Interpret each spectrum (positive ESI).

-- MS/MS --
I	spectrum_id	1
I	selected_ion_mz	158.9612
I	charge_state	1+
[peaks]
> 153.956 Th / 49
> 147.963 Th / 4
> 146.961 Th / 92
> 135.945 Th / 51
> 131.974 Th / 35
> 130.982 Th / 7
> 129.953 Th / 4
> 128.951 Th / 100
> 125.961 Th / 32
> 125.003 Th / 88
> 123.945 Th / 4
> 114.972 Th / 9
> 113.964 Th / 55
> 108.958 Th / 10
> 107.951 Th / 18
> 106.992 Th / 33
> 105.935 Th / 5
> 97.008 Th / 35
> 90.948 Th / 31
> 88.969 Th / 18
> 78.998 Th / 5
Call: Reads as inorganic or metal-containing ion. Elutes at 0.6 min.

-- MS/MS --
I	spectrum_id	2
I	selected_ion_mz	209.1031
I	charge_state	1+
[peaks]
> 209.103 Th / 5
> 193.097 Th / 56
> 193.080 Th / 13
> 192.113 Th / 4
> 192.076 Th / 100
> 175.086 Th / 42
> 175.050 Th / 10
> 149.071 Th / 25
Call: C9H13N4O2+; most likely C9H12N4O2 as [M+H]+. No structure assigned. Elutes at 0.6 min.
Chance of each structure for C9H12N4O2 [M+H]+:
- [3-(carbamoylamino)-4-methylphenyl]urea, Cc1ccc(NC(N)=O)cc1NC(N)=O, p=0.41
- [3-(carbamoylamino)-2-methylphenyl]urea, Cc1c(NC(N)=O)cccc1NC(N)=O, p=0.03
- other, p=0.56
Peak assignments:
- 149.071: C8H9N2O+ (CH4N2O lost)
- 192.076: C9H10N3O2+ (NH3 lost)
- 209.103: precursor

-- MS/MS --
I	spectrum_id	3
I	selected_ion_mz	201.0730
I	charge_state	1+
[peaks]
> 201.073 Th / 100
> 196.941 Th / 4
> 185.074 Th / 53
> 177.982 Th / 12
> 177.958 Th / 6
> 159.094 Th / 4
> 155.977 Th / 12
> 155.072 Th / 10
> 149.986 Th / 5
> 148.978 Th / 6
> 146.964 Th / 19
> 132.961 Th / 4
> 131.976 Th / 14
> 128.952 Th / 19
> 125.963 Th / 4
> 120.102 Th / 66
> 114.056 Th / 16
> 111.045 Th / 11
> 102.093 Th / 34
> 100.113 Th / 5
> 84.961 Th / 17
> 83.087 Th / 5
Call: Tentative composition C7H14NaO5+. This spectrum alone may not be enough to confirm it. Some main peaks are unassigned, so the spectrum may be mixed. Elutes at 0.6 min.

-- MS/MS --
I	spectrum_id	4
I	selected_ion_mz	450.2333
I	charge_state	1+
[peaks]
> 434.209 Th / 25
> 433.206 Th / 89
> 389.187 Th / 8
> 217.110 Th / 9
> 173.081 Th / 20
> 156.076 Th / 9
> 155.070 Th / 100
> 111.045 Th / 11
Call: Likely 1,4,7,14,17,20-hexaoxacyclohexacosane-8,13,21,26-tetrone, O=C1CCCCC(=O)OCCOCCOC(=O)CCCCC(=O)OCCOCCO1 (C20H32O10, [M+NH4]+). Likely class: Carboxylic acids and derivatives. Elutes at 0.6 min.
Chance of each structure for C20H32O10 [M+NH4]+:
- 1,4,7,14,17,20-hexaoxacyclohexacosane-8,13,21,26-tetrone, O=C1CCCCC(=O)OCCOCCOC(=O)CCCCC(=O)OCCOCCO1, p=0.73
- other, p=0.27
Peak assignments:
- 111.045: C6H7O2+
- 173.081: C8H13O4+
- 433.206: C20H33O10+ (NH3 lost)

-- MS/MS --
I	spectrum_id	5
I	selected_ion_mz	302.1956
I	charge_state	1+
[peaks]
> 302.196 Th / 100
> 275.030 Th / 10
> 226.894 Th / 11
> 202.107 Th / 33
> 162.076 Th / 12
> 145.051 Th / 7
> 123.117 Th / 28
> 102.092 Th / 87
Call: [M+H]+ of C15H27NO5; best candidate, uncertain: CC1(C)CC(O)CC(C)(C)N1CCOC(=O)CCC(=O)O. Elutes at 0.7 min.
Chance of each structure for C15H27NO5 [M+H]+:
- CC1(C)CC(O)CC(C)(C)N1CCOC(=O)CCC(=O)O, p=0.52
- other, p=0.48
Peak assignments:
- 102.092: C5H12NO+
- 123.117: C9H15+
- 145.051: C6H9O4+
- 162.076: C6H12NO4+
- 202.107: C9H16NO4+
- 302.196: precursor

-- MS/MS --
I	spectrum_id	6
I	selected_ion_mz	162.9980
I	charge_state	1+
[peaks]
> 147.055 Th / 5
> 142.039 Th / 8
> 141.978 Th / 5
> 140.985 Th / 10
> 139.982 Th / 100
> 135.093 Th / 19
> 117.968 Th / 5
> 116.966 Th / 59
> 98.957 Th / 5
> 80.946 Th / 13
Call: Reads as inorganic or metal-containing ion. Elutes at 0.6 min.

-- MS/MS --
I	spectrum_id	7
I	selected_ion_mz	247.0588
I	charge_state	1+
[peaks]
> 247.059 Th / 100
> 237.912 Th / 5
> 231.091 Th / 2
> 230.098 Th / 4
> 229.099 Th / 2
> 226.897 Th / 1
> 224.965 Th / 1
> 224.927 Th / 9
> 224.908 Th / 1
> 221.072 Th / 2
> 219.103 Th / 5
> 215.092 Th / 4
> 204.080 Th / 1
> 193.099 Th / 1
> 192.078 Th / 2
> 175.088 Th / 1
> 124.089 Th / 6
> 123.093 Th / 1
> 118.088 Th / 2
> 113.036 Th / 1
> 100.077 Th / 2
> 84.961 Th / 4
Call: Tentative composition C9H12KN4O2+. Another ion of the same compound would help confirm this. Elutes at 0.6 min.

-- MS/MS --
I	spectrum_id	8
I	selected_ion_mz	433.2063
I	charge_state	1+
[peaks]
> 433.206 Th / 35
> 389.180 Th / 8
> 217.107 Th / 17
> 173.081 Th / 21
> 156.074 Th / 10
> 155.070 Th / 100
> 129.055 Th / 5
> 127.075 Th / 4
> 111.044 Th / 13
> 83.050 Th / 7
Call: [M+H]+ of C20H32O10; best candidate, uncertain: 1,4,7,14,17,20-hexaoxacyclohexacosane-8,13,21,26-tetrone, O=C1CCCCC(=O)OCCOCCOC(=O)CCCCC(=O)OCCOCCO1. Likely class: Carboxylic acids and derivatives. Elutes at 0.6 min.
Chance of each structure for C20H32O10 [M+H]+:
- 1,4,7,14,17,20-hexaoxacyclohexacosane-8,13,21,26-tetrone, O=C1CCCCC(=O)OCCOCCOC(=O)CCCCC(=O)OCCOCCO1, p=0.67
- other, p=0.33
Peak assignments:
- 83.050: C5H7O+
- 111.044: C6H7O2+
- 127.075: C7H11O2+
- 129.055: C6H9O3+
- 173.081: C8H13O4+
- 217.107: C10H17O5+
- 389.180: C18H29O9+ (C2H4O lost)
- 433.206: precursor

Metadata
Source: Homo sapiens
Acquired on: Q Exactive
Study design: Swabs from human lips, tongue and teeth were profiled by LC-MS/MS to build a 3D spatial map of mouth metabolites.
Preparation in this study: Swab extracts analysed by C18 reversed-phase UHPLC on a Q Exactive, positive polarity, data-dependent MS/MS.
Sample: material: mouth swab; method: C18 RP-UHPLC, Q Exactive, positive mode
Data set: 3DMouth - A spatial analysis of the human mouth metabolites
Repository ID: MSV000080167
